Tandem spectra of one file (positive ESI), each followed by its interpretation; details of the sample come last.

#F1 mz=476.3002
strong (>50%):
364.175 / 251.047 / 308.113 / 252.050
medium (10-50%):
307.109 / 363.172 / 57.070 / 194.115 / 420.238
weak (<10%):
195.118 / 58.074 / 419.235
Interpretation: The ion is C28H44O4P+. What was isolated is the M+1 isotope of that ion. tR 7.5 min.

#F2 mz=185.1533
strong (>50%):
69.070 [C5H9+ loss of C6H12O2] / 83.086 [C6H11+ loss of C5H10O2] / 149.132 [C11H17+ loss of 2 H2O]
medium (10-50%):
55.055 [C4H7+ loss of C7H14O2] / 93.070 [C7H9+ loss of C4H12O2] / 107.085 [C8H11+ loss of C3H10O2] / 97.065 [C6H9O+ loss of C5H12O] / 167.143 [C11H19O+ loss of H2O] / 81.070 [C6H9+ loss of C5H12O2] / 57.070 [C4H9+ loss of C7H12O2] / 121.101 [C9H13+ loss of C2H8O2] / 97.101 [C7H13+ loss of C4H8O2] / 111.080 [C7H11O+ loss of C4H10O] / 95.086 [C7H11+ loss of C4H10O2] / 109.101 [C8H13+ loss of C3H8O2] / 71.086 [C5H11+ loss of C6H10O2] / 67.055 [C5H7+ loss of C6H14O2]
weak (<10%):
71.049 [C4H7O+ loss of C7H14O] / 125.096 [C8H13O+ loss of C3H8O] / 79.054 [C6H7+ loss of C5H14O2] / 85.065 [C5H9O+ loss of C6H12O] / 123.117 [C9H15+ loss of C2H6O2] / 57.034 [C3H5O+ loss of C8H16O] / 83.049 [C5H7O+ loss of C6H14O] / 125.133 [C9H17+ loss of C2H4O2] / 115.076 [C6H11O2+ loss of C5H10] / 85.101 [C6H13+ loss of C5H8O2] / 101.060
Interpretation: Likely delta-Undecalactone, CCCCCCC1CCCC(=O)O1 or a close isomer (C11H20O2, [M+H]+). Estimated probability 0.80. tR 7.8 min.
Possible structures (probability): 0.16 delta-Undecalactone, CCCCCCC1CCCC(=O)O1 as [M+H]+; 0.06 11-hydroxyundecanoic acid, O=C(O)CCCCCCCCCCO as [M+H-H2O]+; 0.04 CCCCCCC1(C)CCC(=O)O1 as [M+H]+; 0.74 something else

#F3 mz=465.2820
strong (>50%):
465.280 [C24H42NaO7+ precursor]
medium (10-50%):
421.292 [C23H42NaO5+ loss of CO2] / 405.260 [C22H38NaO5+ loss of C2H4O2] / 361.272 [C21H38NaO3+ loss of C3H4O4]
weak (<10%):
122.118 / 77.031
Interpretation: Ion formula probably C24H42NaO7+. Estimated probability 0.72. tR 8.1 min.

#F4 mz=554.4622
strong (>50%):
89.060 / 133.086
medium (10-50%):
71.086 [C5H11+] / 57.070 [C4H9+] / 327.200 [C14H31O8+] / 177.112
weak (<10%):
85.101 [C6H13+] / 211.243 / 300.366 / 103.119 / 244.023 / 132.017 / 91.075
Interpretation: [M+NH4]+ of C29H60O8; a weak lead is CCCCCCCCCCCCCCCOCCOCCOCCOCCOCCOCCOCCO or something close to it. Class: Organooxygen compounds. Estimated probability 0.63. tR 8.2 min.
Possible structures for C29H60O8 [M+NH4]+ (probability): 0.63 CCCCCCCCCCCCCCCOCCOCCOCCOCCOCCOCCOCCO; 0.37 something else

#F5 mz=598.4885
strong (>50%):
89.060 / 133.086
medium (10-50%):
71.086 [C5H11+] / 57.070 [C4H9+] / 85.101 [C6H13+] / 177.112
weak (<10%):
64.978 / 200.952 / 97.101 [C7H13+] / 99.117 [C7H15+] / 315.229 / 53.970 / 86.037 / 218.836 / 73.065 [C4H9O+]
Interpretation: [M+NH4]+ of C31H64O9; a weak lead is CCCCCCCCCCCCCCCOCCOCCOCCOCCOCCOCCOCCOCCO or something close to it. Estimated probability 0.62. tR 8.2 min.
Possible structures for C31H64O9 [M+NH4]+ (probability): 0.62 CCCCCCCCCCCCCCCOCCOCCOCCOCCOCCOCCOCCOCCO; 0.38 something else

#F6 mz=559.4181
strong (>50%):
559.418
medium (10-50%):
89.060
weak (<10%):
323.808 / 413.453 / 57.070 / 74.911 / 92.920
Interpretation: The ion is C29H60NaO8+. This ion alone may not settle the call. tR 8.3 min.

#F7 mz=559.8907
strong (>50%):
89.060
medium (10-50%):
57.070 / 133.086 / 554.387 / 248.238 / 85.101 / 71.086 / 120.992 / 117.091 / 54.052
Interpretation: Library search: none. Formula: undetermined. Fragments with one fitting formula: 133.086 C6H13O3+, 117.091 C6H13O2+, 89.060 C4H9O2+, 85.101 C6H13+, 71.086 C5H11+. tR 8.3 min.

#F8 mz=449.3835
strong (>50%):
89.060
medium (10-50%):
133.086 / 71.086 [C5H11+] / 57.070 [C4H9+] / 177.112 / 85.101 [C6H13+] / 239.149 [C10H23O6+]
weak (<10%):
214.100 / 212.895 / 66.938
Interpretation: [M+H]+ of C25H52O6; a weak lead is CCCCCCCCCCCCCCCOCCOCCOCCOCCOCCO or something close to it. Estimated probability 0.62. tR 8.3 min.
Possible structures for C25H52O6 [M+H]+ (probability): 0.62 CCCCCCCCCCCCCCCOCCOCCOCCOCCOCCO; 0.38 something else

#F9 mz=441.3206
strong (>50%):
159.065 [C7H11O4+] / 381.301 [C23H41O4+ loss of C2H4O2]
medium (10-50%):
95.085 [C7H11+] / 81.070 [C6H9+] / 83.086 [C6H11+] / 265.253 [C18H33O+ loss of C7H12O5] / 97.101 [C7H13+] / 69.070 [C5H9+] / 109.101 [C8H13+] / 121.101 [C9H13+] / 135.116 [C10H15+] / 67.055 [C5H7+] / 117.055 [C5H9O3+] / 57.034 [C3H5O+] / 55.055 [C4H7+] / 57.070 [C4H9+] / 111.117 [C8H15+]
weak (<10%):
93.070 [C7H9+] / 247.242 [C18H31+ loss of C7H14O6] / 149.132 [C11H17+] / 123.117 [C9H15+] / 107.086 [C8H11+] / 71.086 [C5H11+] / 79.054 [C6H7+] / 97.065 / 183.784 / 163.148 / 137.132
Interpretation: Likely formula C25H44O6 ([M+H]+, ion C25H45O6+). Class: Glycerolipids. Estimated probability 0.98. tR 8.6 min.

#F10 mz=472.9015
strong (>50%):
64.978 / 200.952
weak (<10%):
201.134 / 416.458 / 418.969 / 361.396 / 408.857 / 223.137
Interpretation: Likely inorganic or metal-containing ion. Estimated probability 0.65. tR 8.8 min.

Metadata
Source given for the study: environmental samples
Acquired on: Q Exactive
Preparation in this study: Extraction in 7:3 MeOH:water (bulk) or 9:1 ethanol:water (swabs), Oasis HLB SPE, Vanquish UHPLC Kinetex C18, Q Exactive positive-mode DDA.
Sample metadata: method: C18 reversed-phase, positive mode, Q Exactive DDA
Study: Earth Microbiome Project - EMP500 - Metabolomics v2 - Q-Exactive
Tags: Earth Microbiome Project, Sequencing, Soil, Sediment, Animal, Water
